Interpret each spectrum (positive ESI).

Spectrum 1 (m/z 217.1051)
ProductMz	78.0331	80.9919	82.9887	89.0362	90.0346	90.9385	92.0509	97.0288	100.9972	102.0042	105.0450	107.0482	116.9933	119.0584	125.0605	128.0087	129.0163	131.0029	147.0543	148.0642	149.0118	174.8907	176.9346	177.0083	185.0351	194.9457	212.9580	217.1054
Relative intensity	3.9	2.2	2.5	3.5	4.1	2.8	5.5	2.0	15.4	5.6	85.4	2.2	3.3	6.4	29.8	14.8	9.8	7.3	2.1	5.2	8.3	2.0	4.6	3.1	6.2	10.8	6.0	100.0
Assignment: Small ions: 105.0450 C6H5N2+. Elutes at 1.6 min.

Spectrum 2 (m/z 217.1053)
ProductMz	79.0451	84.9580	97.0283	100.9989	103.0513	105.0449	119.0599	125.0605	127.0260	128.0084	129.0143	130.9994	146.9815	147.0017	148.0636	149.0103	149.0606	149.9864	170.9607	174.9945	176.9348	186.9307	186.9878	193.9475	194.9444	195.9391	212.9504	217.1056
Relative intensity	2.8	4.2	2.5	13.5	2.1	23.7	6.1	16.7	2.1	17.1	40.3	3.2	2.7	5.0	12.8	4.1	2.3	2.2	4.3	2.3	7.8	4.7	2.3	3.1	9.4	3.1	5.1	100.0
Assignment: Small ions: 105.0449 C6H5N2+, 97.0283 C5H5O2+. Elutes at 0.7 min.

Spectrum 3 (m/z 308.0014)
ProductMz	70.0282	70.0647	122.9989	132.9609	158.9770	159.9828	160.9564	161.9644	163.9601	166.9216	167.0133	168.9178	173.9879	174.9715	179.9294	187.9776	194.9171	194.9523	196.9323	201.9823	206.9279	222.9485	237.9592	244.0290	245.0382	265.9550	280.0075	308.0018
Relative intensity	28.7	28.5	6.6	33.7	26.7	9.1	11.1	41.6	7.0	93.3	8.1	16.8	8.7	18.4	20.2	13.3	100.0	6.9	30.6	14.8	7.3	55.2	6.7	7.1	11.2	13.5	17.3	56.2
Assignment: Likely inorganic or metal-containing ion. (p = 0.80). Elutes at 3.4 min.

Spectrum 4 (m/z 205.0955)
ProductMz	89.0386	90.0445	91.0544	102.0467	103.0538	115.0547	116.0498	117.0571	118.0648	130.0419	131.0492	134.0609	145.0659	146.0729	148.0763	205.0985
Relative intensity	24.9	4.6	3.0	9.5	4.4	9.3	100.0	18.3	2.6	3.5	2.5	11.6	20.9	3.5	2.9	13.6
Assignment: C11H13N2O2+; most likely C11H12N2O2 as [M+H]+. No structure assigned. (p = 0.87). Elutes at 3.7 min.
Peaks:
- 205.0985: C11H13N2O2+ (precursor)
- 145.0659: C10H9O+ loss of CH4N2O
- 134.0609: C8H8NO+ loss of C3H5NO
- 117.0571: C8H7N+•
- 116.0498: C8H6N+ loss of C3H7NO2
- 115.0547: C9H7+ loss of C2H6N2O2
- 103.0538: C8H7+ loss of C3H6N2O2
- 89.0386: C7H5+ loss of C4H8N2O2

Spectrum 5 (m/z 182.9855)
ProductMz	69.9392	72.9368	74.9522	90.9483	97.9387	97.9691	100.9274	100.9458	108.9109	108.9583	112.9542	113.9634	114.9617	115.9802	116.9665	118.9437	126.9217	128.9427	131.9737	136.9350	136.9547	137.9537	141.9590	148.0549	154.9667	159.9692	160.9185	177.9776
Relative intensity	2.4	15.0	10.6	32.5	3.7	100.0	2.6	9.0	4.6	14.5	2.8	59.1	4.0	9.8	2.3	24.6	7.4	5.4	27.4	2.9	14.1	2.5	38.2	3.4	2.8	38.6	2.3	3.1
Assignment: Likely inorganic or metal-containing ion. (p = 0.80). Elutes at 0.7 min.

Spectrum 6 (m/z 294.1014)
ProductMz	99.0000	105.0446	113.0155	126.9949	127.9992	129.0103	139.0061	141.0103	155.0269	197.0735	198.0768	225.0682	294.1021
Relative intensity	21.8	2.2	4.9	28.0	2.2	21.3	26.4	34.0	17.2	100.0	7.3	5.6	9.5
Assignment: [M+H]+ of C14H16ClN3O2; best candidate, uncertain: Triadimefon, CC(C)(C)C(=O)C(Oc1ccc(Cl)cc1)n1cncn1. (p = 0.68). Elutes at 3.3 min.
Peaks:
- 294.1021: C14H17ClN3O2+ (precursor)
- 225.0682: C12H14ClO2+ loss of C2H3N3
- 197.0735: C11H14ClO+ loss of C3H3N3O
- 155.0269: C8H8ClO+ loss of C6H9N3O
- 141.0103: C7H6ClO+ loss of C7H11N3O
- 139.0061: C6H4ClN2+ loss of C8H13NO2
- 129.0103: C6H6ClO+ loss of C8H11N3O
- 126.9949: C6H4ClO+ loss of C8H13N3O
- 113.0155: C6H6Cl+ loss of C8H11N3O2
- 99.0000: C5H4Cl+ loss of C9H13N3O2
Possible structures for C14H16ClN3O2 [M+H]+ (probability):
- Triadimefon, CC(C)(C)C(=O)C(Oc1ccc(Cl)cc1)n1cncn1 (0.68)
- other (0.32)

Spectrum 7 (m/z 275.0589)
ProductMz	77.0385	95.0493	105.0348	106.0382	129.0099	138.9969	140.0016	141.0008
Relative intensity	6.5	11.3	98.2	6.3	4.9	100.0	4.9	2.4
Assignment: C14H12ClN2O2+; most likely C14H11ClN2O2 as [M+H]+. No structure assigned. Elutes at 3.5 min.

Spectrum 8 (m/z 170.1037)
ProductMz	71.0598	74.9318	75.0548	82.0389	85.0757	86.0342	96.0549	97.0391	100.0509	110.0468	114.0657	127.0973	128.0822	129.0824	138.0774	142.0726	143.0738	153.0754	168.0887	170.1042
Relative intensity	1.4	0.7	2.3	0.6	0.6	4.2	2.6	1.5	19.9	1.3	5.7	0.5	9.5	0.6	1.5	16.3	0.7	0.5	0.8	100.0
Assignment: [M+H]+ of C6H11N5O; best candidate, uncertain: 2-N-ethyl-6-methoxy-1,3,5-triazine-2,4-diamine, CCNc1nc(N)nc(OC)n1. Likely class: Triazines. (p = 0.56). Elutes at 2.5 min.
Peaks:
- 170.1042: C6H12N5O+ (precursor)
- 138.0774: C5H8N5+ loss of CH4O
- 128.0822: C5H10N3O+ loss of CH2N2
- 114.0657: C4H8N3O+ loss of C2H4N2
- 100.0509: C3H6N3O+ loss of C3H6N2
- 97.0391: C4H5N2O+ loss of C2H7N3
- 96.0549: C4H6N3+ loss of C2H6N2O
- 75.0548: C2H7N2O+ loss of C4H5N3
- 71.0598: C3H7N2+ loss of C3H5N3O
Possible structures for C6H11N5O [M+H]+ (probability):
- 2-N-ethyl-6-methoxy-1,3,5-triazine-2,4-diamine, CCNc1nc(N)nc(OC)n1 (0.56)
- CCN=C1NC(=N)NC(=CO)N1 (in silico) (0.03)
- other (0.41)

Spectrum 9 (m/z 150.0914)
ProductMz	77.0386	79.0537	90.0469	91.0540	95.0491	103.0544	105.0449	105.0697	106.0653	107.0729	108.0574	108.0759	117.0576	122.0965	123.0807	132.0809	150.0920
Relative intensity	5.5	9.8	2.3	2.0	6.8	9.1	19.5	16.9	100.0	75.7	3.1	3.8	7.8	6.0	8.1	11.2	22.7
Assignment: Tentative composition C9H12NO+. This spectrum alone may not be enough to confirm it. (p = 0.64). Elutes at 2.6 min.
Peaks:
- 150.0920: C9H12NO+ (precursor)
- 132.0809: C9H10N+ loss of H2O
- 123.0807: C8H11O+ loss of HCN
- 122.0965: C8H12N+ loss of CO
- 107.0729: C7H9N+•
- 106.0653: C7H8N+ loss of C2H4O
- 105.0697: C8H9+ loss of CH3NO
- 103.0544: C8H7+ loss of CH5NO
- 95.0491: C6H7O+ loss of C3H5N
- 79.0537: C6H7+ loss of C3H5NO
- 77.0386: C6H5+ loss of C3H7NO

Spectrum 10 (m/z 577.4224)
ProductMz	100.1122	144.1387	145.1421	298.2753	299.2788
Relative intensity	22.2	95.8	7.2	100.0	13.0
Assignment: Candidate ion formulas, none certain: C33H57N2O6+ (76% of fragment height). Assuming C33H57N2O6+: assigned ions: 298.2753 C18H36NO2+, 144.1387 C8H18NO+, 100.1122 C6H14N+. Elutes at 3.1 min.

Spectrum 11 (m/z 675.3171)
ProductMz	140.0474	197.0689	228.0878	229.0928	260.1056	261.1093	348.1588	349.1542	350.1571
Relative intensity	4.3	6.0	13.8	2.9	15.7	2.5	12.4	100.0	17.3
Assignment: Likely Dimoxystrobin, CNC(=O)C(=NOC)c1ccccc1COc1cc(C)ccc1C (C19H22N2O3, [2M+Na]+). Likely class: Benzene and substituted derivatives. This ion alone may not settle the call. (p = 0.79). Elutes at 3.7 min.
Peaks:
- 349.1542: C19H22N2NaO3+
- 260.1056: C16H15NNaO+
- 228.0878: C10H14NO5+
- 197.0689: C10H10N2NaO+
- 140.0474: C8H7NNa+

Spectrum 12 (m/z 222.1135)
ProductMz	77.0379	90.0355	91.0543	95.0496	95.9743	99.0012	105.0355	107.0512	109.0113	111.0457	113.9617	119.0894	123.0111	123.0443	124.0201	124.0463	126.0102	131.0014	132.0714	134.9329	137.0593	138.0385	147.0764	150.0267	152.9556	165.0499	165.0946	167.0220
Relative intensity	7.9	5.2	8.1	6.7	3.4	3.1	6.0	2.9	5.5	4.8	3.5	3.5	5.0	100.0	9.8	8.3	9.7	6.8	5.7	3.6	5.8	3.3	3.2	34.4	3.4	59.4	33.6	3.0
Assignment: The ion is C12H16NO3+. Some main peaks are unassigned, so the spectrum may be mixed. Elutes at 1.5 min.

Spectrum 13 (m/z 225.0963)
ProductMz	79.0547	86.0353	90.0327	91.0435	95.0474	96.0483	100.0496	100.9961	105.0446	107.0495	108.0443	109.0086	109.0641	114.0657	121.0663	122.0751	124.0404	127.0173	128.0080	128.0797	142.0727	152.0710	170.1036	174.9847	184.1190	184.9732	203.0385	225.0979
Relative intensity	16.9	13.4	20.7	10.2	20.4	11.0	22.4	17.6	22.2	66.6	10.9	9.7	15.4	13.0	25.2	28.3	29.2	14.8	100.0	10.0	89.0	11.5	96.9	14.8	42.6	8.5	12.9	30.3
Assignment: Small ions: 108.0443 C6H6NO+, 107.0495 C7H7O+, 105.0446 C6H5N2+, 79.0547 C6H7+. Elutes at 1.7 min.

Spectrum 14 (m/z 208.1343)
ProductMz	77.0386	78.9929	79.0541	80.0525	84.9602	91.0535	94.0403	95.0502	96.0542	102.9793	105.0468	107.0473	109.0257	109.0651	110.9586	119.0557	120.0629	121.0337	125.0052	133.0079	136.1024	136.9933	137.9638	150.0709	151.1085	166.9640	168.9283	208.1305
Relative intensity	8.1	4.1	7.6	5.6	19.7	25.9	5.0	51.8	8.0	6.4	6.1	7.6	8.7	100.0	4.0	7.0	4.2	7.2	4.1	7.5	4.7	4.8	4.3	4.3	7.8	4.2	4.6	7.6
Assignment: Small ions: 109.0651 C7H9O+, 79.0541 C6H7+, 77.0386 C6H5+. Elutes at 1.0 min.

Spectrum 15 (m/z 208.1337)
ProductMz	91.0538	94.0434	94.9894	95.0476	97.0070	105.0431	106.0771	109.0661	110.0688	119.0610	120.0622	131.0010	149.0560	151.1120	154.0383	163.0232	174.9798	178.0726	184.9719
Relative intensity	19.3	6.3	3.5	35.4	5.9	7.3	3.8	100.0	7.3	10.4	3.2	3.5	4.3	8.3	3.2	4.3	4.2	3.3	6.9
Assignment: Tentative composition C12H18NO2+. This spectrum alone may not be enough to confirm it. Elutes at 1.6 min.

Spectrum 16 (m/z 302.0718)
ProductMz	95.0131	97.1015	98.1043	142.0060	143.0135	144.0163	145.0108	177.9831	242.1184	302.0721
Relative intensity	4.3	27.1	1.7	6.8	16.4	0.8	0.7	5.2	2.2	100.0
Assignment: Likely Fenhexamid, CC1(C(=O)Nc2ccc(O)c(Cl)c2Cl)CCCCC1 (C14H17Cl2NO2, [M+H]+). (p = 0.72). Elutes at 3.5 min.
Peaks:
- 302.0721: C14H18Cl2NO2+ (precursor)
- 177.9831: C6H6Cl2NO+ from *Nc1ccc(O)c(Cl)c1Cl
- 142.0060: C6H5ClNO+ loss of C8H13ClO
- 97.1015: C7H13+ from *C1(C)CCCCC1
- 95.0131: C5H3O2+
Possible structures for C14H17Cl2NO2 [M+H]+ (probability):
- Fenhexamid, CC1(C(=O)Nc2ccc(O)c(Cl)c2Cl)CCCCC1 (0.72)
- CC1(C(=O)Nc2cc(Cl)c(O)c(Cl)c2)CCCCC1 (0.10)
- other (0.18)

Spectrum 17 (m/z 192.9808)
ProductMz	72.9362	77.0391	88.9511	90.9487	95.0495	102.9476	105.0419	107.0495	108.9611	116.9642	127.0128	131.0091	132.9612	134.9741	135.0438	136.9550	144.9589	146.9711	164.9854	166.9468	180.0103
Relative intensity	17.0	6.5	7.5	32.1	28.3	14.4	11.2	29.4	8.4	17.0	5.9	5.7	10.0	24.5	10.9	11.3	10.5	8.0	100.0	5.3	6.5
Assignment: Likely inorganic or metal-containing ion. (p = 0.80). Elutes at 1.1 min.

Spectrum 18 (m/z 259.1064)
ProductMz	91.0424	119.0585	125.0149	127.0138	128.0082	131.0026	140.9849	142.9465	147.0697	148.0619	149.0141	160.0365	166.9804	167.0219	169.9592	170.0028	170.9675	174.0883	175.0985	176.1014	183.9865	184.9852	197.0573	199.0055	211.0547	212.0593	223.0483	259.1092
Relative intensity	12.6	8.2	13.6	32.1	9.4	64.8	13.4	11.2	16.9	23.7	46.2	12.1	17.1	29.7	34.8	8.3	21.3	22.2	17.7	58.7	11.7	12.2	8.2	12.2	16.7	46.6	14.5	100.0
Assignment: Small ions: 148.0619 C6H6N5+. Elutes at 2.1 min.

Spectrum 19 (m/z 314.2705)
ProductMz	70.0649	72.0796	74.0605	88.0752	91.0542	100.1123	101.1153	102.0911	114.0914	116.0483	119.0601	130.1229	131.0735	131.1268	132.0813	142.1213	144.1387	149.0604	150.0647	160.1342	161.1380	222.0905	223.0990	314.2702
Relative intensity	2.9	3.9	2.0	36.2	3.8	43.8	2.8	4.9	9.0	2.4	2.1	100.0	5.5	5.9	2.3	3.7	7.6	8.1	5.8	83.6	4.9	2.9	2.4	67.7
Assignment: [M+H]+ of C18H35NO3; a weak lead is CCCN(CC)CC1COC2(CCC(C(C)(C)CO)CC2)O1 or something close to it. (p = 0.51). Elutes at 3.2 min.
Peaks:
- 314.2702: C18H36NO3+ (precursor)
- 160.1342: C8H18NO2+ loss of C10H18O
- 144.1387: C8H18NO+ loss of C10H18O2
- 130.1229: C7H16NO+ loss of C11H20O2
- 114.0914: C6H12NO+
- 102.0911: C5H12NO+
- 100.1123: C6H14N+
- 88.0752: C4H10NO+

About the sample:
Mass spectrometer: maXis
This injection: run type: standard; material: pesticide standard mix 4; method: LC-MS/MS, qTOF maXis II HD
Study: Pesticide standards on the qTOF Maxis II HD in positive and negative ionisation mode. Collected for the EU project 3D-Plant2Cells
Keywords: Standards, Pesticides
